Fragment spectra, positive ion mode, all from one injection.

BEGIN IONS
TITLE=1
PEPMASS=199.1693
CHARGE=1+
55.0546 15 C4H7+ loss of C8H16O2
57.0701 5 C4H9+ loss of C8H14O2
69.0703 100 C5H9+ loss of C7H14O2
74.0967 8
83.0858 7 C6H11+ loss of C6H12O2
111.1173 27 C8H15+ loss of C4H8O2
END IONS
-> Likely formula C12H22O2 ([M+H]+, ion C12H23O2+). It comes off at 5.9 min. Energy setting: 35.

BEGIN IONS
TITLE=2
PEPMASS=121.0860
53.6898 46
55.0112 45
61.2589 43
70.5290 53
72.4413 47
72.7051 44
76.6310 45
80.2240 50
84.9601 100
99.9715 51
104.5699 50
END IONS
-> Likely formula C5H12O3 ([M+H]+, ion C5H13O3+). Much of the strong signal is not assigned to this ion. The spectrum may be mixed. It comes off at 5.7 min. Energy setting: 35.

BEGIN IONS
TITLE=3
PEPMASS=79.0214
50.3919 4
55.4954 5
59.5145 5
61.0108 16 C2H5S+ loss of H2O
62.0187 7
63.9981 100
71.5940 4
72.5851 4
73.8065 4
79.0216 73 C2H7OS+ precursor
END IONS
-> Dimethyl sulfoxide, C[S+](C)[O-]; C2H6OS, [M+H]+. No standard was run. It comes off at 5.9 min. Energy setting: 35.
Ranked candidates for C2H6OS [M+H]+: Dimethyl sulfoxide, C[S+](C)[O-] 0.90; none of these 0.10

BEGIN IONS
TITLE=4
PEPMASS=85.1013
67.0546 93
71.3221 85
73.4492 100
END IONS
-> Tentative composition C6H13+. A better scan would help confirm this. Much of the strong signal is not assigned to this ion. The spectrum may be mixed. It comes off at 5.7 min. Energy setting: 35.

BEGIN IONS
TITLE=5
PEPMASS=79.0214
50.0482 6
50.8886 6
50.9515 6
54.5984 6
58.3557 6
61.0109 23 C2H5S+ loss of H2O
61.7603 6
63.6907 6
63.9981 100
79.0217 88 C2H7OS+ precursor
END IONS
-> The ion is C2H7OS+. It comes off at 5.7 min. Energy setting: 35.
Ranked candidates for C2H6OS [M+H]+: Dimethyl sulfoxide, C[S+](C)[O-] 0.21; 2-Mercaptoethanol, OCCS 0.04; 1-sulfanylethanol, CC(O)S 0.03; none of these 0.72

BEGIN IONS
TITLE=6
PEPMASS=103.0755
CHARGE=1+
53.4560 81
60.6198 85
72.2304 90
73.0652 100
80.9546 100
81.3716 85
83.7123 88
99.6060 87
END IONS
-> Tentative composition C5H11O2+. A better scan would help confirm this. Much of the strong signal is not assigned to this ion. It comes off at 6.1 min. Energy setting: 35.

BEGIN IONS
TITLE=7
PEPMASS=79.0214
61.0108 23 C2H5S+ loss of H2O
63.9981 100
71.8955 6
79.0217 71 C2H7OS+ precursor
END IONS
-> The ion is C2H7OS+. It comes off at 6.1 min. Energy setting: 35.
Ranked candidates for C2H6OS [M+H]+: Dimethyl sulfoxide, C[S+](C)[O-] 0.34; 2-Mercaptoethanol, OCCS 0.07; 1-sulfanylethanol, CC(O)S 0.04; none of these 0.55

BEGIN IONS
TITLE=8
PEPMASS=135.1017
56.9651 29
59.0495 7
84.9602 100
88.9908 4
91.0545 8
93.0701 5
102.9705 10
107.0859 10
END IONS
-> Tentative composition C6H15O3+. Much of the strong signal is not assigned to this ion. The spectrum may be mixed. It comes off at 5.8 min. Energy setting: 35.

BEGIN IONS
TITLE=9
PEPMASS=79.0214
51.8184 4
58.6511 5
61.0109 12 C2H5S+ loss of H2O
62.0188 6
63.0313 5
63.9981 100
66.2684 5
75.5488 4
79.0217 67 C2H7OS+ precursor
END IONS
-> Dimethyl sulfoxide, C[S+](C)[O-]; C2H6OS, [M+H]+. No standard was run. It comes off at 5.6 min. Energy setting: 35.
Ranked candidates for C2H6OS [M+H]+: Dimethyl sulfoxide, C[S+](C)[O-] 0.90; none of these 0.10

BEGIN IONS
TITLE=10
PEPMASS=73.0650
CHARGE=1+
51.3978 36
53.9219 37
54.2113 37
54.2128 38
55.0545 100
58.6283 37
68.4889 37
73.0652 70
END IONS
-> Likely formula C4H8O ([M+H]+, ion C4H9O+). Much of the strong signal is not assigned to this ion. It comes off at 5.8 min. Energy setting: 35.

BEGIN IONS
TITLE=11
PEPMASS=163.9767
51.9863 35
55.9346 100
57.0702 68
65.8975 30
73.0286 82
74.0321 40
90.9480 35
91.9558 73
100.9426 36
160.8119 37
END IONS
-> Reads as inorganic or metal-containing ion. It comes off at 5.9 min. Energy setting: 35.

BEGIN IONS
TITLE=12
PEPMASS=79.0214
50.3109 5
57.7587 6
58.0605 6
61.0109 19 C2H5S+ loss of H2O
61.4217 6
62.0187 9
63.9981 100
74.0959 5
79.0216 86 C2H7OS+ precursor
END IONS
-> Dimethyl sulfoxide, C[S+](C)[O-]; C2H6OS, [M+H]+. No standard was run. It comes off at 5.8 min. Energy setting: 35.
Ranked candidates for C2H6OS [M+H]+: Dimethyl sulfoxide, C[S+](C)[O-] 0.90; none of these 0.10

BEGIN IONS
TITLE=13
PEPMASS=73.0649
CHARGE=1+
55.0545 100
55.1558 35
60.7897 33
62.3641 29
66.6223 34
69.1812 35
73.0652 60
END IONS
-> The ion is C4H9O+. A better scan would help confirm this. Much of the strong signal is not assigned to this ion. It comes off at 5.9 min. Energy setting: 35.

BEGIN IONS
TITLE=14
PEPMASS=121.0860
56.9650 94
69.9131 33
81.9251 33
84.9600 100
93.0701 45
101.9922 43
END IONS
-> Tentative composition C5H13O3+. A better scan would help confirm this. Much of the strong signal is not assigned to this ion. The spectrum may be mixed. It comes off at 5.6 min. Energy setting: 35.

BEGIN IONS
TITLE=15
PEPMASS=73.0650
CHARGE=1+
55.0545 100 C4H7+ loss of H2O
62.1260 34
73.0651 64 C4H9O+ precursor
END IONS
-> The ion is C4H9O+. A better scan would help confirm this. It comes off at 5.9 min. Energy setting: 35.
Ranked candidates for C4H8O [M+H]+: 2-methylpropanal, CC(C)C=O 0.13; Butanone, CCC(C)=O 0.07; Butanal, CCCC=O 0.04; none of these 0.76

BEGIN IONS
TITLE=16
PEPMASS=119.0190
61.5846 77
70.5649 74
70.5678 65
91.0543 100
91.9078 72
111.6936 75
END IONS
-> Probably not a sample metabolite as such: magnesium adduct ion, MgC2H7O4+. A better scan would help confirm this. It comes off at 5.7 min. Energy setting: 35.

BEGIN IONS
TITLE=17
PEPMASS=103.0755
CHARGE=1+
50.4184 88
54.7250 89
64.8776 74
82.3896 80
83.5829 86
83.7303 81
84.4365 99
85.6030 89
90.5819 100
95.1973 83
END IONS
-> Tentative composition C5H11O2+. A better scan would help confirm this. Much of the strong signal is not assigned to this ion. It comes off at 5.9 min. Energy setting: 35.

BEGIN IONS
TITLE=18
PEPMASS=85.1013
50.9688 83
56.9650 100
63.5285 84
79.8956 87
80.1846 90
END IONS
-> Tentative composition C6H13+. Much of the strong signal is not assigned to this ion. The spectrum may be mixed. It comes off at 5.8 min. Energy setting: 35.

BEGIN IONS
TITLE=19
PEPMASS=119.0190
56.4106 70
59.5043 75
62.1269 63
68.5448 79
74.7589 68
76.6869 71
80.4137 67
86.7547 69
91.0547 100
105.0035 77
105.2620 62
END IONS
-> Probably not a sample metabolite as such: magnesium adduct ion, MgC2H7O4+. A better scan would help confirm this. It comes off at 5.8 min. Energy setting: 35.

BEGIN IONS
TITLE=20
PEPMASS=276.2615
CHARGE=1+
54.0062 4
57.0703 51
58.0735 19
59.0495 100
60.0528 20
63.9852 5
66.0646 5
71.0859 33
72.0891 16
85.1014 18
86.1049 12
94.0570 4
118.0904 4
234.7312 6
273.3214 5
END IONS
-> Likely formula C16H34O3 ([M+H]+, ion C16H35O3+). The selected precursor is its M+1 isotope peak. It comes off at 6.1 min. Energy setting: 35.

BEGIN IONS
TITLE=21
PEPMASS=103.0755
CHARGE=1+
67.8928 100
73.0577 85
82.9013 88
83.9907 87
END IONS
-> Likely formula C5H10O2 ([M+H]+, ion C5H11O2+). Much of the strong signal is not assigned to this ion. It comes off at 5.7 min. Energy setting: 35.

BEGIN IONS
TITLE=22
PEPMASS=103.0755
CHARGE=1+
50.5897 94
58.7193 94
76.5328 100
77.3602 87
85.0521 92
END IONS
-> Tentative composition C5H11O2+. A better scan would help confirm this. Much of the strong signal is not assigned to this ion. It comes off at 5.8 min. Energy setting: 35.

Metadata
Sample origin: Vibrio cholerae
Mass spectrometer: Thermo Fusion Orbitrap
Sample metadata: material: bacterial cells; strain: N16961 background; method: rp pos; factor: mutanat; sample source: Bacterial origin
Title: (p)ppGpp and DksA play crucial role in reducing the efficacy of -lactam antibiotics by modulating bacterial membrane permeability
